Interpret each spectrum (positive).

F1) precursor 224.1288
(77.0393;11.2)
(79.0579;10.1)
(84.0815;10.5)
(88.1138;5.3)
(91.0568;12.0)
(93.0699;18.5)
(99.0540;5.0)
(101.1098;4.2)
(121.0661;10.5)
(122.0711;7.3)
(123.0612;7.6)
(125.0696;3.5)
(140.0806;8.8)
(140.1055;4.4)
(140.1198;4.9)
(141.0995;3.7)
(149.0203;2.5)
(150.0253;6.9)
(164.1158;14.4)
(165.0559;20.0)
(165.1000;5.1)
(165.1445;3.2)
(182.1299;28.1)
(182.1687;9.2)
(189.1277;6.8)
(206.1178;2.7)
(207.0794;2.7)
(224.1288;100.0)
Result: Ion formula probably C12H18NO3+. Eluted at 1074 s.

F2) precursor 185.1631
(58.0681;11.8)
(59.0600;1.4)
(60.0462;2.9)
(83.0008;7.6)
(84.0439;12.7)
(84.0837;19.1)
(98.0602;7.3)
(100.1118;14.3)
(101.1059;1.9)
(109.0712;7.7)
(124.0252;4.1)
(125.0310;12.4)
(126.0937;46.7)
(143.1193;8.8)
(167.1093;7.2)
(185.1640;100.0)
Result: Low-mass fragments fit 100.1118 C6H14N+, 84.0439 C4H6NO+. Formula: undetermined. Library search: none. Eluted at 1076 s.

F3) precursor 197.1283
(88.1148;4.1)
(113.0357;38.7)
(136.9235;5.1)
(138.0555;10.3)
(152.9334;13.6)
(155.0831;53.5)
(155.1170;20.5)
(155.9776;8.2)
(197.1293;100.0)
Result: The ion is C10H17N2O2+. This scan alone may not settle the call. Eluted at 1076 s.

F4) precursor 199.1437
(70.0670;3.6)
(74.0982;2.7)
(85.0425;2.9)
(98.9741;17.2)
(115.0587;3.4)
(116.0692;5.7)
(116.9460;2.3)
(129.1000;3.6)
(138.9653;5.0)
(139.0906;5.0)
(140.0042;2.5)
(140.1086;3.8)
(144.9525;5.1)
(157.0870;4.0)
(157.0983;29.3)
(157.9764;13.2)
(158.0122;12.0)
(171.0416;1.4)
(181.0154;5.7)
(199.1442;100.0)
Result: Ion formula probably C10H19N2O2+. This spectrum alone may not be enough to confirm it. Eluted at 1076 s.

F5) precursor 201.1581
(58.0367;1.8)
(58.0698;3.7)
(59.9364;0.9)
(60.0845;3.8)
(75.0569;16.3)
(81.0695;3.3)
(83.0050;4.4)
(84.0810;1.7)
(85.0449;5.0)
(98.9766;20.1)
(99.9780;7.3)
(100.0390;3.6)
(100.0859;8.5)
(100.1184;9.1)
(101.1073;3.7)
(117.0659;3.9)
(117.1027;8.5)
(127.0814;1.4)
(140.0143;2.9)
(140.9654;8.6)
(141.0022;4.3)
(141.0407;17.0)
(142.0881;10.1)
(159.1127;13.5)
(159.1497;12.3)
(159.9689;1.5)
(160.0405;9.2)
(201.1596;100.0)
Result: Losses from the precursor: C3H6 to 159.1127. Low-mass fragments fit 159.1497 C8H19N2O+, 117.0659 C4H9N2O2+, 101.1073 C5H13N2+, 100.0390 C4H6NO2+, 84.0810 C5H10N+, 81.0695 C6H9+. Formula: undetermined. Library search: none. Eluted at 1077 s.

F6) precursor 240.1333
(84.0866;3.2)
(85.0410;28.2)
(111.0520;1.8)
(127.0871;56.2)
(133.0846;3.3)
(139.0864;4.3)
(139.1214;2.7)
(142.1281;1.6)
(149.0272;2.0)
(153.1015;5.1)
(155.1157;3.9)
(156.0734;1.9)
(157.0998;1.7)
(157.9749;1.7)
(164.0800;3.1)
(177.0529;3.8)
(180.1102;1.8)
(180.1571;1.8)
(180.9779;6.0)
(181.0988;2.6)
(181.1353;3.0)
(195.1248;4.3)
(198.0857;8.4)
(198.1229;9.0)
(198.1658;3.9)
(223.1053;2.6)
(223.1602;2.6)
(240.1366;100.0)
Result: Losses from the precursor: C2H2O to 198.1229, C3H6 to 198.0857. Low-mass fragments fit 127.0871 C6H11N2O+. Formula: undetermined. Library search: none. Eluted at 1077 s.

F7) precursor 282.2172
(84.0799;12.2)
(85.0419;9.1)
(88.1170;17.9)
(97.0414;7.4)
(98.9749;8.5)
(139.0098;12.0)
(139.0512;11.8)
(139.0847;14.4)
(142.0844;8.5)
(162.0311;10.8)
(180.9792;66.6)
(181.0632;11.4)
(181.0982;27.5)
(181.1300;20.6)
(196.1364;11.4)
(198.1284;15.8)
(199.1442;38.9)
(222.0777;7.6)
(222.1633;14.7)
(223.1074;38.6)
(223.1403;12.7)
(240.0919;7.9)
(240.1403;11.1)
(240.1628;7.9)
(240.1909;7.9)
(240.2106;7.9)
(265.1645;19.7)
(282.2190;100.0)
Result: Low-mass fragments fit 84.0799 C5H10N+. Formula: undetermined. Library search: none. Eluted at 1077 s.

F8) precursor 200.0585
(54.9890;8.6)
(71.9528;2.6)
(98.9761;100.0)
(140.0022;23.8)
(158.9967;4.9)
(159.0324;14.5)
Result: Reads as calcium adduct ion (CaC7H14NO3+). Estimated probability 0.58. Eluted at 1079 s.

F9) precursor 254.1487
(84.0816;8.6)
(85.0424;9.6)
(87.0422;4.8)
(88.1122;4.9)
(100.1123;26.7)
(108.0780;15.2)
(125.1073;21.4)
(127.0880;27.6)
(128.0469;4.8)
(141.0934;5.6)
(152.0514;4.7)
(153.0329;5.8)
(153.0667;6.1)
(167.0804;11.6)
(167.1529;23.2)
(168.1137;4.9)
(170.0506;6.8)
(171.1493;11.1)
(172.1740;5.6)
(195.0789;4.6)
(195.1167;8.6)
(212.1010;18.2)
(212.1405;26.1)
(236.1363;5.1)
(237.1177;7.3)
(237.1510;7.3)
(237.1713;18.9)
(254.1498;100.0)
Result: Losses from the precursor: C5H7NO3 to 125.1073. Low-mass fragments fit 125.1073 C7H13N2+, 100.1123 C6H14N+, 88.1122 C5H14N+, 84.0816 C5H10N+. Formula: undetermined. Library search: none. Eluted at 1081 s.

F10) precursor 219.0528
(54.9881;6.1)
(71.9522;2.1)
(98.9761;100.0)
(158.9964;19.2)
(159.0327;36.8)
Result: Likely metal adduct ion. Estimated probability 0.60. Eluted at 1081 s.

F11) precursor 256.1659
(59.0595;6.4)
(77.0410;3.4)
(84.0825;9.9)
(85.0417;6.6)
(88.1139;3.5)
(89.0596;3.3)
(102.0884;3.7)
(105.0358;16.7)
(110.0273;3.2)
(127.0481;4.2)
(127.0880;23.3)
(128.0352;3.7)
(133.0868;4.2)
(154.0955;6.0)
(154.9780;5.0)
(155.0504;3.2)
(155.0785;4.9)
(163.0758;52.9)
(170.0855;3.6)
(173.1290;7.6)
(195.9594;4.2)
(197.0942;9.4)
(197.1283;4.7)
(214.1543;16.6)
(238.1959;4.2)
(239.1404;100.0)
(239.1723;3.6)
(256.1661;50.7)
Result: Ion formula probably C12H22N3O3+. Estimated probability 0.87. Eluted at 1082 s.
Peak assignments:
- 256.1661: C12H22N3O3+ (precursor)
- 239.1404: C12H19N2O3+ (NH3 lost)
- 214.1543: C10H20N3O2+ (C2H2O lost)
- 197.1283: C10H17N2O2+ (C2H5NO lost)
- 173.1290: C8H17N2O2+ (C4H5NO lost)
- 163.0758: C10H11O2+ (C2H11N3O lost)
- 59.0595: C2H7N2+

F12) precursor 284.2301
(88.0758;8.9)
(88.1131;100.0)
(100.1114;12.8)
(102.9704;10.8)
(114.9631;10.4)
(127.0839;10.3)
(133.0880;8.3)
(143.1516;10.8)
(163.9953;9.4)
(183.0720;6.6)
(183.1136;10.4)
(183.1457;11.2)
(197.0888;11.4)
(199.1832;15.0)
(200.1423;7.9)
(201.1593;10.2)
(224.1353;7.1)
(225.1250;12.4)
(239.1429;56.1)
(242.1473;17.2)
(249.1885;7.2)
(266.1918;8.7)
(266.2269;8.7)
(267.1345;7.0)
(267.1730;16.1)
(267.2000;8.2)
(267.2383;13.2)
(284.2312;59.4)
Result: Low-mass fragments fit 100.1114 C6H14N+, 88.1131 C5H14N+, 88.0758 C4H10NO+. Formula: undetermined. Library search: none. Eluted at 1083 s.

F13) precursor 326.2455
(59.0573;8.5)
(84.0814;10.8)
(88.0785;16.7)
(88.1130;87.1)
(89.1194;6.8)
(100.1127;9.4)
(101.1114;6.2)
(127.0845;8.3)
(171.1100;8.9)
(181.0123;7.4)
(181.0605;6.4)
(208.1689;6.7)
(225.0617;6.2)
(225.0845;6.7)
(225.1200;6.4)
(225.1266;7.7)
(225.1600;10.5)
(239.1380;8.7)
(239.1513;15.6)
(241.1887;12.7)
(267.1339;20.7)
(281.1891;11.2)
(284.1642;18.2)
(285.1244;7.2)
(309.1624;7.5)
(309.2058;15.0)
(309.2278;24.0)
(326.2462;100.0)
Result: Losses from the precursor: C2H7N to 281.1891. Low-mass fragments fit 100.1127 C6H14N+, 88.1130 C5H14N+, 84.0814 C5H10N+. Ranked ion formulas (unconfirmed): C22H32NO+ (score 0.12, explains 29%); C15H37NO4P+ (score 0.09, explains 35%). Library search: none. Eluted at 1083 s.

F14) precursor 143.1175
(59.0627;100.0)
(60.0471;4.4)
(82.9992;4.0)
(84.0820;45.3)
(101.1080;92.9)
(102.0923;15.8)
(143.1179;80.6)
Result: Ion C7H15N2O+, likely [M+H]+ of C7H14N2O; structure open. Eluted at 1085 s.

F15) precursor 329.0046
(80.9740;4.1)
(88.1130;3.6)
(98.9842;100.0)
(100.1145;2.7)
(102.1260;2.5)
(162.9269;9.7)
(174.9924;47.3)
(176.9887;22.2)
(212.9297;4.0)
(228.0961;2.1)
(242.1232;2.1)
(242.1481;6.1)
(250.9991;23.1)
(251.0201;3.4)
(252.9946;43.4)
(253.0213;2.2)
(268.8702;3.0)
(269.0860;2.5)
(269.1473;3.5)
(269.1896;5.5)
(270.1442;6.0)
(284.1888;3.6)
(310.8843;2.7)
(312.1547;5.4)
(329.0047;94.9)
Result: Ion C10H14KN2O4S2+, likely [M+K]+ of C10H14N2O4S2; structure open. This scan alone may not settle the call. Estimated probability 0.92. Eluted at 1086 s.
Peak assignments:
- 329.0047: C10H14KN2O4S2+ (precursor)
- 252.9946: C9H10KO4S+ (CH4N2S lost)
- 176.9887: C6H6KN2S+
- 174.9924: C5H5NO4S+•
- 98.9842: C2H4KO2+
- 80.9740: C2H2KO+

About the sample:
Sample origin: Homo sapiens
Sample: method: reversed-phase LC-MS, positive mode, QTOF; treatment: rest; material: plasma; clinical group: scleroderma, low risk of PAH
Project: Metabolomics Workbench ST000763 - GNPS - Untargeted metabolomics and lipidomics of scleroderma PAH discovery cohort
